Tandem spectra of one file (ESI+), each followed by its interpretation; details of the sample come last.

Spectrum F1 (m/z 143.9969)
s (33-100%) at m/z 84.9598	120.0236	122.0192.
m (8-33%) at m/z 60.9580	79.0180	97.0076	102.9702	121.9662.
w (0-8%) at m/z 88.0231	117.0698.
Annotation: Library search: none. No confident formula. Fragments with one fitting formula: 79.0180 C5H3O+. Retention time: 211 s.

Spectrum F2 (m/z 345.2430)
s (33-100%) at m/z 273.1667	345.2427 [precursor].
m (8-33%) at m/z 159.1168 [C12H15+]	161.1319 [C12H17+]	253.1953 [C19H25+ (loss of C3H8O3)]	327.2310 [C22H31O2+ (loss of H2O)].
w (0-8%) at m/z 93.0700 [C7H9+]	95.0853 [C7H11+]	214.9762	271.2054 [C19H27O+ (loss of C3H6O2)].
Annotation: Ion formula probably C22H33O3+. Retention time: 214 s.

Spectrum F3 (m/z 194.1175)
s (33-100%) at m/z 135.0440 [C8H7O2+ (loss of C3H9N)]	194.1174 [precursor].
m (8-33%) at m/z 58.0656 [C3H8N+]	71.9522.
w (0-8%) at m/z 107.0492 [C7H7O+ (loss of C4H9NO)]	111.9681	112.9782	129.9787	130.9889	136.0478.
Annotation: C11H16NO2+; most likely C11H16NO2 as [M]+. No structure assigned. Retention time: 218 s.
Candidates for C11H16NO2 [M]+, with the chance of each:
- (4-carboxyphenyl)methyl-trimethylazanium, C[N+](C)(C)Cc1ccc(C(=O)O)cc1, p=0.48
- (3-carboxyphenyl)methyl-trimethylazanium, C[N+](C)(C)Cc1cccc(C(=O)O)c1, p=0.03
- none of these, p=0.49

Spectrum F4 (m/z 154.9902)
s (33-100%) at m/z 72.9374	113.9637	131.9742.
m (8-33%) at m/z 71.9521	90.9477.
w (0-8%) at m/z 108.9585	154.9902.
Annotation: Reads as inorganic or metal-containing ion. Retention time: 221 s.

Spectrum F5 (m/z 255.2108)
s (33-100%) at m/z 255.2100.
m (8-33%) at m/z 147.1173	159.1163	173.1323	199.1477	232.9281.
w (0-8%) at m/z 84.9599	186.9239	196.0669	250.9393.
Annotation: The ion is C19H27+. Retention time: 224 s.

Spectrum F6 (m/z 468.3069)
s (33-100%) at m/z 110.0711 [C5H8N3+]	156.0769 [C6H10N3O2+]	468.3064 [precursor].
w (0-8%) at m/z 144.9839	173.9647	343.1650.
Annotation: Ion formula probably C24H42N3O6+. Likely class: Carboxylic acids and derivatives. Retention time: 228 s.

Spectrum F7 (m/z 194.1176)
s (33-100%) at m/z 135.0440 [C8H7O2+ (loss of C3H9N)]	194.1175 [precursor].
m (8-33%) at m/z 58.0656 [C3H8N+]	71.9521.
w (0-8%) at m/z 107.0493 [C7H7O+ (loss of C4H9NO)]	111.9683	112.9783	129.9787	130.9889	136.0474.
Annotation: C11H16NO2+; most likely C11H16NO2 as [M]+. No structure assigned. Retention time: 229 s.
Candidates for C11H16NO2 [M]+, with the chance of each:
- (4-carboxyphenyl)methyl-trimethylazanium, C[N+](C)(C)Cc1ccc(C(=O)O)cc1, p=0.48
- (3-carboxyphenyl)methyl-trimethylazanium, C[N+](C)(C)Cc1cccc(C(=O)O)c1, p=0.03
- none of these, p=0.49

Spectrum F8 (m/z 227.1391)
s (33-100%) at m/z 157.0608 [C6H9N2O3+ (loss of C5H10)].
m (8-33%) at m/z 97.0284 [C5H5O2+]	114.0548 [C5H8NO2+]	129.0657 [C5H9N2O2+ (loss of C6H10O)].
w (0-8%) at m/z 69.0337 [C4H5O+]	86.0601 [C4H8NO+]	132.0656	158.0642	227.1394 [precursor].
Annotation: [M+H]+ of C11H18N2O3; best candidate, uncertain: pentobarbital, CCCC(C)C1(CC)C(=O)NC(=O)NC1=O. Likely class: Azolidines. Retention time: 237 s.
Candidates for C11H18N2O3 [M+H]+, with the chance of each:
- pentobarbital, CCCC(C)C1(CC)C(=O)NC(=O)NC1=O, p=0.57
- 5-ethyl-5-pentan-3-yl-1,3-diazinane-2,4,6-trione, CCC(CC)C1(CC)C(=O)NC(=O)NC1=O, p=0.06
- Amobarbital, CCC1(CCC(C)C)C(=O)N=C(O)NC1=O, p=0.06
- 5-ethyl-1-pentan-2-yl-1,3-diazinane-2,4,6-trione, CCCC(C)N1C(=O)NC(=O)C(CC)C1=O, p=0.05
- none of these, p=0.26

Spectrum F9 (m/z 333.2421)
s (33-100%) at m/z 333.2420 [precursor].
m (8-33%) at m/z 107.0854 [C8H11+]	297.2205 [C21H29O+ (loss of 2 H2O)].
w (0-8%) at m/z 121.1010 [C9H13+]	135.1166 [C10H15+]	145.1010 [C11H13+]	147.1167 [C11H15+]	159.1168 [C12H15+]	267.2102 [C20H27+ (loss of CH6O3)]	285.2209 [C20H29O+ (loss of CH4O2)].
Annotation: Tentatively Alfaxalone, CC(=O)C1CCC2C3CCC4CC(O)CCC4(C)C3C(=O)CC12C or a related isomer (C21H32O3, [M+H]+). Likely class: Steroids and steroid derivatives. Retention time: 241 s.
Candidates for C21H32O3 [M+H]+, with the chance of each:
- Alfaxalone, CC(=O)C1CCC2C3CCC4CC(O)CCC4(C)C3C(=O)CC12C, p=0.47
- CC(=O)C1CCC2C3CCC4CC(O)CCC4(C)C3C3OC3C12C, p=0.06
- none of these, p=0.47

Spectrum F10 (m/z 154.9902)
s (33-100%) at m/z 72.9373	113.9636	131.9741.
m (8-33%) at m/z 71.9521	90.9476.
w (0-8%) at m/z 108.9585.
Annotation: Reads as inorganic or metal-containing ion. Retention time: 247 s.

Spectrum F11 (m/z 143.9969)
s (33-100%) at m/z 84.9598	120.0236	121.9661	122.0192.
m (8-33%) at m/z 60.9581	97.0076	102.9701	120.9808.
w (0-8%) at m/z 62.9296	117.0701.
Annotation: Reads as inorganic or metal-containing ion. This scan alone may not settle the call. Retention time: 249 s.

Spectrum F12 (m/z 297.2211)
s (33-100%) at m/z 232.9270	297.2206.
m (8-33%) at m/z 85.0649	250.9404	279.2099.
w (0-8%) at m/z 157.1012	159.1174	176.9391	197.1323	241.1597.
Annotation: The ion is C21H29O+. This scan alone may not settle the call. Retention time: 251 s.

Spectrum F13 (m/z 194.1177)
s (33-100%) at m/z 135.0440 [C8H7O2+ (loss of C3H9N)]	194.1175 [precursor].
m (8-33%) at m/z 58.0656 [C3H8N+]	71.9522	130.9889.
w (0-8%) at m/z 107.0489 [C7H7O+ (loss of C4H9NO)]	111.9684	112.9667	112.9781	136.0474.
Annotation: C11H16NO2+; most likely C11H16NO2 as [M]+. No structure assigned. Retention time: 252 s.
Candidates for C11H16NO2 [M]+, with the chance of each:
- (4-carboxyphenyl)methyl-trimethylazanium, C[N+](C)(C)Cc1ccc(C(=O)O)cc1, p=0.48
- (3-carboxyphenyl)methyl-trimethylazanium, C[N+](C)(C)Cc1cccc(C(=O)O)c1, p=0.03
- none of these, p=0.49

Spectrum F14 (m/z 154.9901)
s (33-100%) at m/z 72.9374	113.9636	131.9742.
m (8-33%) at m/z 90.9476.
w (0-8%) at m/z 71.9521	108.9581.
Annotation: Reads as inorganic or metal-containing ion. Retention time: 270 s.

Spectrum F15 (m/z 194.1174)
s (33-100%) at m/z 135.0439 [C8H7O2+ (loss of C3H9N)]	194.1174 [precursor].
m (8-33%) at m/z 58.0656 [C3H8N+]	71.9521	111.9682	112.9783	130.9889.
w (0-8%) at m/z 107.0490 [C7H7O+ (loss of C4H9NO)]	119.0854 [C9H11+ (loss of C2H5NO2)]	129.9787.
Annotation: C11H16NO2+; most likely C11H16NO2 as [M]+. No structure assigned. Retention time: 274 s.
Candidates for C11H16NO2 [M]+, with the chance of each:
- (4-carboxyphenyl)methyl-trimethylazanium, C[N+](C)(C)Cc1ccc(C(=O)O)cc1, p=0.48
- (3-carboxyphenyl)methyl-trimethylazanium, C[N+](C)(C)Cc1cccc(C(=O)O)c1, p=0.03
- none of these, p=0.49

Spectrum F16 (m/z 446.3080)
s (33-100%) at m/z 75.0265 [C3H7S+].
m (8-33%) at m/z 92.0529 [C3H10NS+]	199.1485 [C15H19+]	213.1639 [C16H21+]	428.3003	446.3069 [precursor].
w (0-8%) at m/z 135.1163 [C10H15+]	174.0952 [C8H16NOS+]	227.1429 [C16H19O+]	337.2534 [C24H33O+].
Annotation: Ion formula probably C27H44NO2S+. Retention time: 277 s.
Candidates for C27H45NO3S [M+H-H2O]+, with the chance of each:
- CSCCNC(=O)CCC(C)C1CCC2C3C(=O)CC4CC(O)CCC4(C)C3CCC12C (in silico), p=0.14
- none of these, p=0.86

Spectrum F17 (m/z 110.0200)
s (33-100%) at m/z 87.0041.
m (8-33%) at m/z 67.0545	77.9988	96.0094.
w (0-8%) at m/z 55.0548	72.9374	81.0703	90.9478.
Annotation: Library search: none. No confident formula. Retention time: 278 s.

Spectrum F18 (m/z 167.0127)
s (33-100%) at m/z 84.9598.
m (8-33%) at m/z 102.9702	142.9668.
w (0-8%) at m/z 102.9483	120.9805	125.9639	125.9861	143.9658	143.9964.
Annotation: Reads as inorganic or metal-containing ion. Retention time: 279 s.

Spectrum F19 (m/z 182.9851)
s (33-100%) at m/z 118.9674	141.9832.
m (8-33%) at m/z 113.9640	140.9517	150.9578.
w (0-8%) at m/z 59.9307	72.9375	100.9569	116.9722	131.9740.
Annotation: Reads as inorganic or metal-containing ion. Retention time: 280 s.

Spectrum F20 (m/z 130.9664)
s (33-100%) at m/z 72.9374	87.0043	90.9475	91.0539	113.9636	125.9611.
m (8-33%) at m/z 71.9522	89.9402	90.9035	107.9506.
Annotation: Reads as inorganic or metal-containing ion. Retention time: 280 s.

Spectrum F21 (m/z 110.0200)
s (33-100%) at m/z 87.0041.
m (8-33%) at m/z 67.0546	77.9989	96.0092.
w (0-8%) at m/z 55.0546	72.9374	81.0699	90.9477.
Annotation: Likely magnesium adduct ion: MgC2H4N3O+. This scan alone may not settle the call. Retention time: 290 s.

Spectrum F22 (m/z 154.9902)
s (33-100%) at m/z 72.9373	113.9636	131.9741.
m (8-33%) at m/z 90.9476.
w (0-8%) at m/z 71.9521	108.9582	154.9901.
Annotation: Reads as inorganic or metal-containing ion. Retention time: 297 s.

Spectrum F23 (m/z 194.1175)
s (33-100%) at m/z 135.0439 [C8H7O2+ (loss of C3H9N)]	194.1174 [precursor].
m (8-33%) at m/z 58.0655 [C3H8N+]	71.9521	111.9683.
w (0-8%) at m/z 70.9420	112.9663	112.9782	129.9787	130.9887.
Annotation: C11H16NO2+; most likely C11H16NO2 as [M]+. No structure assigned. Retention time: 297 s.
Candidates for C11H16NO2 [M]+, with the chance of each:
- (4-carboxyphenyl)methyl-trimethylazanium, C[N+](C)(C)Cc1ccc(C(=O)O)cc1, p=0.48
- (3-carboxyphenyl)methyl-trimethylazanium, C[N+](C)(C)Cc1cccc(C(=O)O)c1, p=0.03
- none of these, p=0.49

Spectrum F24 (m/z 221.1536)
s (33-100%) at m/z 107.0854 [C8H11+]	138.9589	156.9695	161.1325 [C12H17+ (loss of C2H4O2)]	203.1434 [C14H19O+ (loss of H2O)]	221.1528 [precursor].
m (8-33%) at m/z 81.0700 [C6H9+]	93.0699 [C7H9+]	113.9636	119.0857 [C9H11+].
Annotation: C14H21O2+; most likely C14H20O2 as [M+H]+. No structure assigned. Retention time: 299 s.
Candidates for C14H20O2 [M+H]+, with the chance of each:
- C=C1CCCC2(C)CC3OC(=O)CC3CC12, p=0.10
- none of these, p=0.90

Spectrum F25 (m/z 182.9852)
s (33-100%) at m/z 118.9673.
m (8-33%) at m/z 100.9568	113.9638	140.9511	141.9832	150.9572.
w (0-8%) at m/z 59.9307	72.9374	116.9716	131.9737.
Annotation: Reads as inorganic or metal-containing ion. Retention time: 315 s.

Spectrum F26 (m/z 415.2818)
s (33-100%) at m/z 415.2807 [precursor].
m (8-33%) at m/z 95.0856 [C7H11+]	119.0856 [C9H11+].
w (0-8%) at m/z 78.0479	80.9481	103.0496	105.0701 [C8H9+]	133.1013 [C10H13+]	355.2650	393.3307.
Annotation: Ion formula probably C24H40NaO4+. Retention time: 321 s.
Candidates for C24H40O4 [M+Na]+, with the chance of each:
- C=CC(C)(CCC1C(C)(OC(C)=O)CCC2C(C)(C)CCCC21C)OC(C)=O, p=0.25
- CC(=O)OCCC(C)CCC1C(C)=CCC2C(C)(C)C(OC(C)=O)CCC12C, p=0.17
- none of these, p=0.58

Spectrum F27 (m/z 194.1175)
s (33-100%) at m/z 135.0440 [C8H7O2+ (loss of C3H9N)]	194.1174 [precursor].
m (8-33%) at m/z 58.0656 [C3H8N+]	71.9521	111.9682	129.9789.
w (0-8%) at m/z 107.0491 [C7H7O+ (loss of C4H9NO)]	112.9666	112.9783	130.9886.
Annotation: C11H16NO2+; most likely C11H16NO2 as [M]+. No structure assigned. Retention time: 322 s.
Candidates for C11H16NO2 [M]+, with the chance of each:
- (4-carboxyphenyl)methyl-trimethylazanium, C[N+](C)(C)Cc1ccc(C(=O)O)cc1, p=0.48
- (3-carboxyphenyl)methyl-trimethylazanium, C[N+](C)(C)Cc1cccc(C(=O)O)c1, p=0.03
- none of these, p=0.49

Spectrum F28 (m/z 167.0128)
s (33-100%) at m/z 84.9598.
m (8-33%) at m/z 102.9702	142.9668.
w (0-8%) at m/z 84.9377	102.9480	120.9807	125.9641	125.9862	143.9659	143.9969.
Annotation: Reads as inorganic or metal-containing ion. Retention time: 324 s.

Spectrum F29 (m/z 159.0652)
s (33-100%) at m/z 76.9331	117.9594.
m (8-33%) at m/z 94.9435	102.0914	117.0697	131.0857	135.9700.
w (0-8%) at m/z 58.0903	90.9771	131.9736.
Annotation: Reads as inorganic or metal-containing ion. This scan alone may not settle the call. Retention time: 325 s.

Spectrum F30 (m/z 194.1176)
s (33-100%) at m/z 135.0441 [C8H7O2+ (loss of C3H9N)]	194.1175 [precursor].
m (8-33%) at m/z 58.0656 [C3H8N+]	71.9521	95.0491 [C6H7O+ (loss of C5H9NO)]	111.9684	129.9789	167.0702.
w (0-8%) at m/z 112.9783	130.9887.
Annotation: C11H16NO2+; most likely C11H16NO2 as [M]+. No structure assigned. Retention time: 332 s.
Candidates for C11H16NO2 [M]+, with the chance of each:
- (4-carboxyphenyl)methyl-trimethylazanium, C[N+](C)(C)Cc1ccc(C(=O)O)cc1, p=0.48
- (3-carboxyphenyl)methyl-trimethylazanium, C[N+](C)(C)Cc1cccc(C(=O)O)c1, p=0.03
- none of these, p=0.49

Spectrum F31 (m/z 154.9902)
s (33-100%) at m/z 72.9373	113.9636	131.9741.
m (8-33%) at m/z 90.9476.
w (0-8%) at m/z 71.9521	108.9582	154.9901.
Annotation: Reads as inorganic or metal-containing ion. Retention time: 337 s.

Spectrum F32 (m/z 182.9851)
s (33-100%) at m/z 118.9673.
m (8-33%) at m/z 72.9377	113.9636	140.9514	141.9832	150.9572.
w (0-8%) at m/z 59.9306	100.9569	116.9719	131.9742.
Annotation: Reads as inorganic or metal-containing ion. Retention time: 339 s.

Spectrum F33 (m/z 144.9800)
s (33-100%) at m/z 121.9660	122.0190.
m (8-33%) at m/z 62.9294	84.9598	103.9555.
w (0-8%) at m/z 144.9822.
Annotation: Reads as inorganic or metal-containing ion. Retention time: 339 s.

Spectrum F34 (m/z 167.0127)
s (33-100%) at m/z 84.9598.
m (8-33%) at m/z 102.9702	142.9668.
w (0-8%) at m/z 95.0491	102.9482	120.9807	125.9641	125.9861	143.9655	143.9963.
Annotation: Reads as inorganic or metal-containing ion. Retention time: 350 s.

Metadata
Sample origin: Rattus norvegicus
Acquired on: Q Exactive
Study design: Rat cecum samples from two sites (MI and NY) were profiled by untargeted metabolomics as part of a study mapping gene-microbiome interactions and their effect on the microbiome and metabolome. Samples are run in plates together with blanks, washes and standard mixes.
Material: cecum
Setting: site NY
Extract: 50% MeOH
Method: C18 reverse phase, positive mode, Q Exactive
Project: CMI - SEED - Cecum Metabolomics
